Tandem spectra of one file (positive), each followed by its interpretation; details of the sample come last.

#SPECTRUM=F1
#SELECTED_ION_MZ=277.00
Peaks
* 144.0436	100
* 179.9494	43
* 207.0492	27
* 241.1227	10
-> Likely inorganic or metal-containing ion. This scan alone may not settle the call. Confidence 0.78. Retention 572 s.

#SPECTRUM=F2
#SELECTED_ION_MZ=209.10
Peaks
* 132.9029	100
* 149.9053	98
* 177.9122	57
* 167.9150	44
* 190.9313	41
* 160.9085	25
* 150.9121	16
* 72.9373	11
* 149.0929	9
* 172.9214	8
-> Likely inorganic or metal-containing ion. Confidence 0.80. Retention 572 s.

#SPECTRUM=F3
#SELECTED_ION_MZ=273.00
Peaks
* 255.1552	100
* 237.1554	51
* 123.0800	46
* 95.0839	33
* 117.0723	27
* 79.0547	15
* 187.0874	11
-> Likely inorganic or metal-containing ion. This scan alone may not settle the call. Confidence 0.78. Retention 572 s.

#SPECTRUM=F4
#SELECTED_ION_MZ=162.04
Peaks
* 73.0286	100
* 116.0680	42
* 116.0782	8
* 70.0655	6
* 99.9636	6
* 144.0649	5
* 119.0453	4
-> Fragments with one fitting formula: 73.0286 C3H5O2+. No confident formula. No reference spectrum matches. Retention 573 s.

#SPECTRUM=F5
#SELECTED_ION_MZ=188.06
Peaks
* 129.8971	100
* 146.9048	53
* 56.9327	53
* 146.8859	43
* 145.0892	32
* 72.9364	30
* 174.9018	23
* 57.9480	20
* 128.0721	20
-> Likely inorganic or metal-containing ion. This scan alone may not settle the call. Confidence 0.78. Retention 573 s.

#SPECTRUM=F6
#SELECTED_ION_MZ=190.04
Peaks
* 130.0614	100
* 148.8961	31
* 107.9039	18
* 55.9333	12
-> Likely inorganic or metal-containing ion. This scan alone may not settle the call. Confidence 0.78. Retention 573 s.

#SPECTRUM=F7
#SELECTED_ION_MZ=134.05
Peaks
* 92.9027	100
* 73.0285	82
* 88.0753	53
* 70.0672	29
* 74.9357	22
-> Likely inorganic or metal-containing ion. This scan alone may not settle the call. Confidence 0.78. Retention 573 s.

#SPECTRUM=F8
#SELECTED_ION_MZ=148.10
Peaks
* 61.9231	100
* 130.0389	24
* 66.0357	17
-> Likely inorganic or metal-containing ion. This scan alone may not settle the call. Confidence 0.78. Retention 573 s.

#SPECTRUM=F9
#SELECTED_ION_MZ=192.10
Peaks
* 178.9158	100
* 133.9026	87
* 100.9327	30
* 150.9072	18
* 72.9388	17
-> Likely inorganic or metal-containing ion. This scan alone may not settle the call. Confidence 0.78. Retention 573 s.

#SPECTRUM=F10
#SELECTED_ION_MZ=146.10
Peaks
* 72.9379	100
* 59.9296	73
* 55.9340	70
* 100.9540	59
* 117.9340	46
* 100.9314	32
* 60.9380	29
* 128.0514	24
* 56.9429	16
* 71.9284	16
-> Likely inorganic or metal-containing ion. Confidence 0.80. Retention 574 s.

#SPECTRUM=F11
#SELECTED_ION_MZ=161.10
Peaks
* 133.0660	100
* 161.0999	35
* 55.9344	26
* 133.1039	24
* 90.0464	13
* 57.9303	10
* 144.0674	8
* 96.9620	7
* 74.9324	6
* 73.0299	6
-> Likely inorganic or metal-containing ion. This scan alone may not settle the call. Confidence 0.78. Retention 574 s.

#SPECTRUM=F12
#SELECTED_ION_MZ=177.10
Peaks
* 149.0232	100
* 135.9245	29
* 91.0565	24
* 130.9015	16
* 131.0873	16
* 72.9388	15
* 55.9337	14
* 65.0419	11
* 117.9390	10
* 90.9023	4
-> Likely inorganic or metal-containing ion. This scan alone may not settle the call. Confidence 0.78. Retention 574 s.

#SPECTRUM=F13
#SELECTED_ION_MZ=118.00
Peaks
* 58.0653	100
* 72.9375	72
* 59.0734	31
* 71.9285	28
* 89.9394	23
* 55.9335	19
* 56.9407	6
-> Likely inorganic or metal-containing ion. Confidence 0.80. Retention 574 s.

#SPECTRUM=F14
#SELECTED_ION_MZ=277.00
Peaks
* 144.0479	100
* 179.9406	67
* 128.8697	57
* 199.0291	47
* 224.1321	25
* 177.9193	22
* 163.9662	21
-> Likely inorganic or metal-containing ion. This scan alone may not settle the call. Confidence 0.78. Retention 574 s.

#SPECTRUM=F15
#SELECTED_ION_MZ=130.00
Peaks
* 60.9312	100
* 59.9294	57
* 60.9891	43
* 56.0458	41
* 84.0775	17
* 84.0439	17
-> Likely inorganic or metal-containing ion. Confidence 0.80. Retention 574 s.

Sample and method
Sample origin: Mus musculus
Acquired on: ABI Sciex 5600 TripleTOF
Run details: material: serum; genotype: wild type; treatment: none (chow diet); chromatography: Reversed phase; ACQUITY UPLC BEH C18 (100 x 2.1mm,1.7um)
Study: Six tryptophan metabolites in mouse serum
